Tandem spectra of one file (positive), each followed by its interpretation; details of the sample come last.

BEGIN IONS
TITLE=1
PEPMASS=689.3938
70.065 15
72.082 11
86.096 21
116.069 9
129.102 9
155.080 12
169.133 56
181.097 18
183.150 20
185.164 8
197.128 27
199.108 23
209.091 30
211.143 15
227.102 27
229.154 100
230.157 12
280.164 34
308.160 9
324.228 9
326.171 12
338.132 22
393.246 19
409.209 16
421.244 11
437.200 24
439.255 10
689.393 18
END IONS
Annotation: Low-mass fragments fit 116.069 C5H10NO2+, 86.096 C5H12N+, 72.082 C4H10N+, 70.065 C4H8N+. Commonly read as 86.096 (leucine or isoleucine immonium), though other structures fit. Retention 4.1 min.

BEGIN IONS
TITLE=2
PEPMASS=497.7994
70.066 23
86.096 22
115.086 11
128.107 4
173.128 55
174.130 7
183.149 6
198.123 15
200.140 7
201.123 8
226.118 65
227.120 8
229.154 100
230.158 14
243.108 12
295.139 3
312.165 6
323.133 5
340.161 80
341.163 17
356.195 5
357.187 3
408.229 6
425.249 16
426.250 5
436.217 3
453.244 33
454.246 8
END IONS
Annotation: Low-mass fragments fit 115.086 C5H11N2O+, 86.096 C5H12N+, 70.066 C4H8N+. Commonly read as 86.096 (leucine or isoleucine immonium), 70.066 (proline immonium), though other structures fit. Retention 4.2 min.

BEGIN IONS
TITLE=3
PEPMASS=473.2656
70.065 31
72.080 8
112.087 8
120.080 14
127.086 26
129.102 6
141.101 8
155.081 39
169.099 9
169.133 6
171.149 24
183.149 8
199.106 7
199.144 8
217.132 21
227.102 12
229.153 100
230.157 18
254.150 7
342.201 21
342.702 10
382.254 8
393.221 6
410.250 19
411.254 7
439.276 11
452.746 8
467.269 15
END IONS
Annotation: Neutral losses: H2S to 439.276. Low-mass fragments fit 72.080 C4H10N+, 70.065 C4H8N+. Commonly read as 70.065 (proline immonium), though other structures fit. Retention 3.6 min.

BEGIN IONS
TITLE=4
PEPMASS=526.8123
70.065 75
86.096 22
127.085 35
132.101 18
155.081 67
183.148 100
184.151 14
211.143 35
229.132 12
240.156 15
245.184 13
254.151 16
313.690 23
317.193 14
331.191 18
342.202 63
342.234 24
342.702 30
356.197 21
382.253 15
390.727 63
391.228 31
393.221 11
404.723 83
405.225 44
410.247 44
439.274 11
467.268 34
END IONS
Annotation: Low-mass fragments fit 86.096 C5H12N+, 70.065 C4H8N+. Commonly read as 86.096 (leucine or isoleucine immonium), 70.065 (proline immonium), though other structures fit. Retention 4.0 min.

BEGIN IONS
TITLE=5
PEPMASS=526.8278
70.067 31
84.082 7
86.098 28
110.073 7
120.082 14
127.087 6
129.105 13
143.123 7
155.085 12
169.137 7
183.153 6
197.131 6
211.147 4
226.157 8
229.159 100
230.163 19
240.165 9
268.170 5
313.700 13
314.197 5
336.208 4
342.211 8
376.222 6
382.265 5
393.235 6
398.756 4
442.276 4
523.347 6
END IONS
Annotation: Low-mass fragments fit 86.098 C5H12N+, 84.082 C5H10N+. Commonly read as 86.098 (leucine or isoleucine immonium), though other structures fit. Retention 3.9 min.

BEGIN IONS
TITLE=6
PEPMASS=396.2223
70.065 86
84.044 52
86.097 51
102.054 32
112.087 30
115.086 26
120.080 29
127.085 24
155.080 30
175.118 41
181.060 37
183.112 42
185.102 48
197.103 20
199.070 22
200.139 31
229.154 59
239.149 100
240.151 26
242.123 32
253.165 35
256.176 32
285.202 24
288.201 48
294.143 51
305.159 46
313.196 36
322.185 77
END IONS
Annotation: Neutral losses: C3H9NO2 to 305.159. Low-mass fragments fit 115.086 C5H11N2O+, 102.054 C4H8NO2+, 86.097 C5H12N+, 70.065 C4H8N+. Commonly read as 86.097 (leucine or isoleucine immonium), 70.065 (proline immonium), though other structures fit. Retention 3.6 min.

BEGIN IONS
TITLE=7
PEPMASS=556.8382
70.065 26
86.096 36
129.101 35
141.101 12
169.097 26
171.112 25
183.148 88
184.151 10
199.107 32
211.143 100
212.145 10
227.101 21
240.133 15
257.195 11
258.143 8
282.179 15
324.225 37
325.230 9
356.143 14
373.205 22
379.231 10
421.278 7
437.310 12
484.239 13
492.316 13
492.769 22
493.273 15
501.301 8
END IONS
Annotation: Low-mass fragments fit 86.096 C5H12N+, 70.065 C4H8N+. Commonly read as 86.096 (leucine or isoleucine immonium), 70.065 (proline immonium), though other structures fit. Retention 4.2 min.

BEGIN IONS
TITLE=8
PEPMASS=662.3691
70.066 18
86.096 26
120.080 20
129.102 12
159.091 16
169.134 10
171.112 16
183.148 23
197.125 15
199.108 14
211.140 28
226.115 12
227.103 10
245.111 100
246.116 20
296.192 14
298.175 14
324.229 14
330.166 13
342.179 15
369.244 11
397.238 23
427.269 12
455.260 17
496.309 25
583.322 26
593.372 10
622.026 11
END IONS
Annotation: Low-mass fragments fit 86.096 C5H12N+, 70.066 C4H8N+. Commonly read as 86.096 (leucine or isoleucine immonium), 70.066 (proline immonium), though other structures fit. Retention 4.3 min.

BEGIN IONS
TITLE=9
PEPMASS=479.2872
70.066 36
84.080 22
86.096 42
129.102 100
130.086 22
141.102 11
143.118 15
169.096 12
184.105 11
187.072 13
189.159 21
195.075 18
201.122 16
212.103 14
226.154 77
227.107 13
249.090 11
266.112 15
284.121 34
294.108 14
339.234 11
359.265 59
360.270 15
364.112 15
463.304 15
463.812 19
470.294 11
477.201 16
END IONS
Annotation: Low-mass fragments fit 86.096 C5H12N+, 84.080 C5H10N+, 70.066 C4H8N+. Commonly read as 86.096 (leucine or isoleucine immonium), 84.080 (lysine or pipecolate immonium), 70.066 (proline immonium), though other structures fit. Retention 3.7 min.

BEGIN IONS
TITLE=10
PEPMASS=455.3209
70.065 21 C4H8N+
84.080 3
86.096 23 C5H12N+
115.088 2
120.079 5 C8H10N+
129.103 5 C6H13N2O+
166.086 3
181.096 2
183.150 11 C10H19N2O+
184.153 2
198.121 3
199.180 12 C11H23N2O+
200.182 2
211.144 8 C11H19N2O2+
212.149 4
213.086 4 C9H13N2O4+
227.177 3
229.154 100 C11H21N2O3+
230.157 16
276.131 2
277.122 2
310.141 7
312.151 3
342.241 3
343.095 5
381.218 4
409.207 4
423.222 3
END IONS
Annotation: C23H43N4O5+; most likely C23H42N4O5 as [M+H]+. No structure assigned. Class: Polypeptides. This scan alone may not settle the call. Retention 3.7 min.

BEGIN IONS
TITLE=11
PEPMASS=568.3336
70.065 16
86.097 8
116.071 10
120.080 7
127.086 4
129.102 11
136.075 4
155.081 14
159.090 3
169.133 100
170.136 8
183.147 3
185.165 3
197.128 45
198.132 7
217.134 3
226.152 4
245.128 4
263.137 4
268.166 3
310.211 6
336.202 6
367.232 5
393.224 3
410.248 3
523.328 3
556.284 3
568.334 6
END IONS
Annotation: Low-mass fragments fit 116.071 C5H10NO2+, 86.097 C5H12N+, 70.065 C4H8N+. Commonly read as 70.065 (proline immonium), though other structures fit. Retention 3.8 min.

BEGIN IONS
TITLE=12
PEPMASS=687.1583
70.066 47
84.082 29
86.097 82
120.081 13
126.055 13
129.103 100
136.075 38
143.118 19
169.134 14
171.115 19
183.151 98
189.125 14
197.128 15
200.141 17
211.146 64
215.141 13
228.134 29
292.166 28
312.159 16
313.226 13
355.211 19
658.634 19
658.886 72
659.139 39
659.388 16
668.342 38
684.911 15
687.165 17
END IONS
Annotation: Low-mass fragments fit 120.081 C8H10N+, 86.097 C5H12N+, 84.082 C5H10N+, 70.066 C4H8N+. Commonly read as 86.097 (leucine or isoleucine immonium), 84.082 (lysine or pipecolate immonium), 70.066 (proline immonium), though other structures fit. Retention 3.8 min.

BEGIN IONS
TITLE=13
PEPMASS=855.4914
70.065 3
86.096 2
129.102 3
169.131 2
183.148 4 C10H19N2O+
195.111 2
197.128 6 C10H17N2O2+
199.107 3
211.144 6 C11H19N2O2+
263.137 14
296.195 6 C15H26N3O3+
298.174 16
299.175 3
324.225 3
360.190 100
361.192 20
362.194 2
369.247 5
395.263 3
397.242 31
398.245 5
459.256 4
468.316 7
478.302 4
496.308 39
497.311 12
593.366 5
855.488 22 precursor
END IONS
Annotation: [M+H]+ of C43H66N8O10; a weak lead is CC(C)C(NC(=O)C(NC(=O)C1CCCN1C(=O)C(N)C(C)O)C(C)C)C(=O)NC(C(=O)N1CCCC1C(=O)N1CCCC1C(=O)NC(Cc1ccccc1)C(=O)O)C(C)C or something close to it. Class: Polypeptides. Retention 4.1 min.
Candidates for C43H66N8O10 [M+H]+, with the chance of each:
CC(C)C(NC(=O)C(NC(=O)C1CCCN1C(=O)C(N)C(C)O)C(C)C)C(=O)NC(C(=O)N1CCCC1C(=O)N1CCCC1C(=O)NC(Cc1ccccc1)C(=O)O)C(C)C: 0.60
something else: 0.40

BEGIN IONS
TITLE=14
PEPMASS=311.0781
92.049 19 C6H6N+ from *c1ccc(N)cc1
108.043 34 C6H6NO+
109.046 2
110.059 3
125.057 3
127.049 3
141.052 3
154.060 10 C6H8N3O2+ from *Nc1cc(OC)nc(OC)n1
155.067 8
156.010 43 C6H6NO2S+ from *S(=O)(=O)c1ccc(N)cc1
156.076 100 C6H10N3O2+ from *Nc1cc(OC)nc(OC)n1
157.013 3
157.078 7
173.057 7
218.021 8 C6H8N3O4S+ from *S(=O)(=O)Nc1cc(OC)nc(OC)n1
230.078 4
245.101 13 C12H13N4O2+ loss of H2O2S
311.078 21 precursor
END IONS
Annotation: [M+H]+ of C12H14N4O4S, probably Sulfadimethoxine, COc1cc(NS(=O)(=O)c2ccc(N)cc2)nc(OC)n1. Retention 4.0 min.
Candidates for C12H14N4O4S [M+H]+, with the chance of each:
Sulfadimethoxine, COc1cc(NS(=O)(=O)c2ccc(N)cc2)nc(OC)n1: 0.79
sulphamoprine, COc1cc(OC)nc(NS(=O)(=O)c2ccc(N)cc2)n1: 0.09
Sulfadoxine, COc1ncnc(NS(=O)(=O)c2ccc(N)cc2)c1OC: 0.05
something else: 0.07

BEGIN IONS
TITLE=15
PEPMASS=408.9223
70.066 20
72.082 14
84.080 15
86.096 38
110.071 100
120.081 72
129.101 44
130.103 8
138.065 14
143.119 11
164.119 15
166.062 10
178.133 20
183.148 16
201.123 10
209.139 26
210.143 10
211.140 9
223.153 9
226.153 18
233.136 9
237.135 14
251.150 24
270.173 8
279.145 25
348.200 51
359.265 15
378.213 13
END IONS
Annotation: Low-mass fragments fit 86.096 C5H12N+, 84.080 C5H10N+, 72.082 C4H10N+, 70.066 C4H8N+. Commonly read as 86.096 (leucine or isoleucine immonium), 70.066 (proline immonium), though other structures fit. Retention 3.6 min.

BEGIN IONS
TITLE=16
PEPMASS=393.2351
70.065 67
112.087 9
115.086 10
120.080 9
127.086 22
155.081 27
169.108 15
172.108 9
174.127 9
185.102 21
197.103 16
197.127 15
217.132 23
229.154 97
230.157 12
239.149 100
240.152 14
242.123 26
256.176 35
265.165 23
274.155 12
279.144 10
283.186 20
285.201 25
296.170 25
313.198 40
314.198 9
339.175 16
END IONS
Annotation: Low-mass fragments fit 115.086 C5H11N2O+, 70.065 C4H8N+. Commonly read as 70.065 (proline immonium), though other structures fit. Ranked ion formulas (unconfirmed): C21H33N2O5+ 0.12. Retention 3.6 min.

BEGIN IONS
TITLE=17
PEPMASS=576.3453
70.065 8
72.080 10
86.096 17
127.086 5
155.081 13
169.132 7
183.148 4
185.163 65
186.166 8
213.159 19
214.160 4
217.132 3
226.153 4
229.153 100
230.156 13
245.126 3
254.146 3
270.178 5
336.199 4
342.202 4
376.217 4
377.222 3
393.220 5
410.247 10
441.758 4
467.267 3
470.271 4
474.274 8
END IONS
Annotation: Low-mass fragments fit 86.096 C5H12N+, 72.080 C4H10N+, 70.065 C4H8N+. Commonly read as 86.096 (leucine or isoleucine immonium), though other structures fit. Retention 4.0 min.

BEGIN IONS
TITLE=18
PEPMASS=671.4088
70.065 5 C4H8N+
120.081 5 C8H10N+
126.054 5 C6H8NO2+
129.101 3
171.148 3
183.149 3
195.112 5 C10H15N2O2+
197.128 3
199.144 4
211.144 3
217.132 6 C13H17N2O+
245.127 10 C14H17N2O2+
279.169 7 C15H23N2O3+
342.179 5
360.191 5
376.221 19
377.224 4
473.273 100
474.277 31
475.278 5
END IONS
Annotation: [M+H]+ of C35H54N6O7; a weak lead is CC(C)CC(NC(=O)C(Cc1ccccc1)NC(=O)C1CCCN1C(=O)C1CCCN1C(=O)C(NC(=O)C(N)C(C)C)C(C)C)C(=O)O or something close to it. Class: Polypeptides. Retention 4.1 min.
Candidates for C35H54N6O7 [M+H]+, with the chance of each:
CC(C)CC(NC(=O)C(Cc1ccccc1)NC(=O)C1CCCN1C(=O)C1CCCN1C(=O)C(NC(=O)C(N)C(C)C)C(C)C)C(=O)O: 0.58
CCC(C)C(NC(=O)C(Cc1ccccc1)NC(=O)C1CCCN1C(=O)C1CCCN1C(=O)C(NC(=O)C(N)C(C)C)C(C)C)C(=O)O (in silico): 0.05
something else: 0.37

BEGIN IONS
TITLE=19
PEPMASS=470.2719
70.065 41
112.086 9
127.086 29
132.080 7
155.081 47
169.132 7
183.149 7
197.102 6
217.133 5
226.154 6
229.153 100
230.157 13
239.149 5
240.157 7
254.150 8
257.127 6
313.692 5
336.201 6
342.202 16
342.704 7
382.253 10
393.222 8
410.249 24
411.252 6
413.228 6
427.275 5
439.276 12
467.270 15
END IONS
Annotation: Neutral losses: C2H4O2 to 410.249. Low-mass fragments fit 70.065 C4H8N+. Commonly read as 70.065 (proline immonium), though other structures fit. Retention 3.7 min.

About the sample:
Source given for the study: food metagenome
Acquired on: maXis
Preparation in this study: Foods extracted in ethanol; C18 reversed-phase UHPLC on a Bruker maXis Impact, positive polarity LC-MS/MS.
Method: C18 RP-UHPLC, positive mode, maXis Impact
Material: food
Dose: 1x dilution
Extract: ethanol
Study: FOOD Project - Plate 1
Tags: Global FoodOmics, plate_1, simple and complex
